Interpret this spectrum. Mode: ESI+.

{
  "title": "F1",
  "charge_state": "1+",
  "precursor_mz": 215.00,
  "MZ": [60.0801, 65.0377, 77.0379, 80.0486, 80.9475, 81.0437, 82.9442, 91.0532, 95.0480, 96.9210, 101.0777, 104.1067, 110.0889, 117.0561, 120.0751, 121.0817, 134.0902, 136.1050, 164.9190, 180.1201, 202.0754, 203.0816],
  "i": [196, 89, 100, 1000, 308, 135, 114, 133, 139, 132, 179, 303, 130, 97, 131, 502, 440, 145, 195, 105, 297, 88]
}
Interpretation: Likely inorganic or metal-containing ion. This scan alone may not settle the call. Retention 0.8 min.

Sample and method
Species named by the depositors: Water
Method: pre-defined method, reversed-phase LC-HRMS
Material: river water passive sampler extract
